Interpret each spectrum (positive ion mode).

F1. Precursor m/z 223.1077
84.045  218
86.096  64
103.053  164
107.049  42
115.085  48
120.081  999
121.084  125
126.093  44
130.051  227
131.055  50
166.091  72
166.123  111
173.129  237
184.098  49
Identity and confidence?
C11H15N2O3+; most likely C11H14N2O3 as [M+H]+. No structure assigned. Likely class: Carboxylic acids and derivatives. Retention 0.9 min.
Structure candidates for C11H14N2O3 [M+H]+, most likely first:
0.25 Glycyl-phenylalanine, NCC(=O)NC(Cc1ccccc1)C(=O)O
0.04 2-(methylcarbamoylamino)-3-phenylpropanoic acid, CNC(=O)NC(Cc1ccccc1)C(=O)O
0.71 other
Peak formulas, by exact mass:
84.045 C4H6NO+
86.096 C5H12N+
103.053 C8H7+
107.049 C7H7O+
115.085 C5H11N2O+
120.081 C8H10N+

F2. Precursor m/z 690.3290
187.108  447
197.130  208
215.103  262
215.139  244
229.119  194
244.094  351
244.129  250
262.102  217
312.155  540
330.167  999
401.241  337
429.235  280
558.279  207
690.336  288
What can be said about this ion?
C28H48N7O13+; most likely C28H47N7O13 as [M+H]+. No structure assigned. Retention 1.1 min.
Peak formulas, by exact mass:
187.108 C8H15N2O3+
197.130 C15H17+
215.139 C10H19N2O3+

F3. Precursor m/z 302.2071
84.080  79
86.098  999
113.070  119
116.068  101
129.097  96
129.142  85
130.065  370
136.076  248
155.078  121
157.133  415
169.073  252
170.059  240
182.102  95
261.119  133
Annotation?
Composition C14H28N3O4+; not identified further. A better scan would help confirm this. Some main peaks are unassigned, so the spectrum may be mixed. Retention 1.9 min.

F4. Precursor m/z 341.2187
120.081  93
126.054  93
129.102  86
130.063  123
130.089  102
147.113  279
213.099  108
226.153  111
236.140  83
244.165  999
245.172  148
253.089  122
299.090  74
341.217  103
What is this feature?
Tentatively prolylprolyllysine, NCCCCC(NC(=O)C1CCCN1C(=O)C1CCCN1)C(=O)O or a related isomer (C16H28N4O4, [M+H]+). A better scan would help confirm this. Retention 2.1 min.
Structure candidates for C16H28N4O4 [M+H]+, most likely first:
0.31 prolylprolyllysine, NCCCCC(NC(=O)C1CCCN1C(=O)C1CCCN1)C(=O)O
0.69 other
Peak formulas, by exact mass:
120.081 C8H10N+
126.054 C6H8NO2+
129.102 C6H13N2O+
147.113 C6H15N2O2+
226.153 C11H20N3O2+
244.165 C11H22N3O3+ (loss of C5H7NO)
341.217 C16H29N4O4+ precursor

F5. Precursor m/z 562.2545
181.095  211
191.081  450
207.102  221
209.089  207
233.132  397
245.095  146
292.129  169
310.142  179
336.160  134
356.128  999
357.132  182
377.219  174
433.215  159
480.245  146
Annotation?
C23H40N5O9S+; most likely C23H39N5O9S as [M+H]+. No structure assigned. Retention 2.3 min.
Peak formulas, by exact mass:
191.081 C10H11N2O2+
310.142 C11H24N3O5S+
433.215 C19H33N2O9+

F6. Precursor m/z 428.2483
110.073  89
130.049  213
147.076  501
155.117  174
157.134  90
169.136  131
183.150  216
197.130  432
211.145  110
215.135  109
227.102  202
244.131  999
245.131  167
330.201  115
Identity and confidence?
Low-mass fragments fit 130.049 C5H8NO3+. No confident formula. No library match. Retention 2.3 min.

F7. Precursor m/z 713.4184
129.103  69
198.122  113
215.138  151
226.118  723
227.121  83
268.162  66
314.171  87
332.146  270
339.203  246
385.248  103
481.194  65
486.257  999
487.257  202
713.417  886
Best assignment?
C32H57N8O10+; most likely C32H56N8O10 as [M+H]+. No structure assigned. Retention 2.8 min.
Peak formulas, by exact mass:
198.122 C9H16N3O2+
215.138 C10H19N2O3+
226.118 C10H16N3O3+
486.257 C21H36N5O8+
713.417 C32H57N8O10+ precursor

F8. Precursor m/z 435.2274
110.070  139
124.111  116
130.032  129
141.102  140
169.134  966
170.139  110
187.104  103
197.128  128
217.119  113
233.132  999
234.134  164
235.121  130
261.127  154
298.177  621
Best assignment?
Low-mass fragments fit 169.134 C9H17N2O+, 124.111 C8H14N+. No confident formula. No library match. Retention 2.8 min.

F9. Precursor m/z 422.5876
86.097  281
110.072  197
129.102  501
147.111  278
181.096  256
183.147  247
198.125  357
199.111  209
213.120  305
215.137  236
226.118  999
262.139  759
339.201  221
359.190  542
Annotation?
Low-mass fragments fit 147.111 C6H15N2O2+, 86.097 C5H12N+. Often a marker: 86.097 (leucine or isoleucine immonium); isomers are possible. No confident formula. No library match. Retention 3.9 min.

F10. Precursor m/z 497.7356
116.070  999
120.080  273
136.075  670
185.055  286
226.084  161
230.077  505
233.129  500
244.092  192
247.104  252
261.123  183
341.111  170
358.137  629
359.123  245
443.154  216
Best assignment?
Low-mass fragments fit 116.070 C5H10NO2+. No confident formula. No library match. Retention 4.6 min.

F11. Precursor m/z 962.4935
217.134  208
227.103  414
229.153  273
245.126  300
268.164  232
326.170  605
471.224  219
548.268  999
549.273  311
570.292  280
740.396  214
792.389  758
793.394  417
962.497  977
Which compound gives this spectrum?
C48H68N9O12+; most likely C48H67N9O12 as [M+H]+. No structure assigned. Retention 5.0 min.
Structure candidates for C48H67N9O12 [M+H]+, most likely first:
0.14 CC(NC(=O)C(N)C(C)C)C(=O)N1CCCC1C(=O)NC(Cc1ccccc1)C(=O)N1CCCC1C(=O)NC(CCC(=O)O)C(=O)NC(C(=O)NC(Cc1ccccc1)C(=O)NCC(=O)O)C(C)C (in silico)
0.86 other
Peak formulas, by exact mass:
217.134 C13H17N2O+
962.497 C48H68N9O12+ precursor

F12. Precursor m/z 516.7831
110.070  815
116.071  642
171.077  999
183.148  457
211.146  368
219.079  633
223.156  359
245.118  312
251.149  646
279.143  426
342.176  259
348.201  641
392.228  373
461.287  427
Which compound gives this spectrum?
Low-mass fragments fit 116.071 C5H10NO2+. No confident formula. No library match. Retention 5.1 min.

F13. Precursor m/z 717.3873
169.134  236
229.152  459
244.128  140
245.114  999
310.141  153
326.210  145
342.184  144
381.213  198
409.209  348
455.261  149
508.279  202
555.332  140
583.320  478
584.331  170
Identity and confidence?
Mass differences fit C6H10O5 to 555.332. Low-mass fragments fit 169.134 C9H17N2O+. No confident formula. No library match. Retention 5.6 min.

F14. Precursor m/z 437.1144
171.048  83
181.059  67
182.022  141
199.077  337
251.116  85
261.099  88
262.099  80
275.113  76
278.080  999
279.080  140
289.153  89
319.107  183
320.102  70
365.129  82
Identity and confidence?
[M+Na]+ of C21H22N2O5S, probably nafcillin, CCOc1ccc2ccccc2c1C(O)=NC1C(=O)N2C1SC(C)(C)C2C(=O)O. Retention 6.1 min.
Structure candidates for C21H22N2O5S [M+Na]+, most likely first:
0.70 nafcillin, CCOc1ccc2ccccc2c1C(O)=NC1C(=O)N2C1SC(C)(C)C2C(=O)O
0.07 CCOc1ccc2ccccc2c1NC(=O)C1C(=O)N2C1SC(C)(C)C2C(=O)O
0.23 other
Peak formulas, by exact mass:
199.077 C10H15O2S+
275.113 C16H16N2NaO+

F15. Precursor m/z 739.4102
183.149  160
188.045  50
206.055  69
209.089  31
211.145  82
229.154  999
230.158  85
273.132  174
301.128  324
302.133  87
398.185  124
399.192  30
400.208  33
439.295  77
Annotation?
C37H55N8O8+; most likely C37H54N8O8 as [M+H]+. No structure assigned. Retention 6.1 min.
Peak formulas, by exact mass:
183.149 C10H19N2O+
188.045 C9H6N3O2+
206.055 C9H8N3O3+
211.145 C11H19N2O2+
229.154 C11H21N2O3+

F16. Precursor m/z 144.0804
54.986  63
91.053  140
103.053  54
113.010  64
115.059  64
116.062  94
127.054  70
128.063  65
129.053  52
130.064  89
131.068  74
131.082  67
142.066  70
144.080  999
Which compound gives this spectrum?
Composition C10H10N+; not identified further. Retention 6.6 min.

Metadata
Organism or sample type: Staphylococcus aureus
Instrument: impact
This injection: time: 0.5 h; medium: CA-MHB; strain: TCH1516; method: positive polarity, MS2
Title: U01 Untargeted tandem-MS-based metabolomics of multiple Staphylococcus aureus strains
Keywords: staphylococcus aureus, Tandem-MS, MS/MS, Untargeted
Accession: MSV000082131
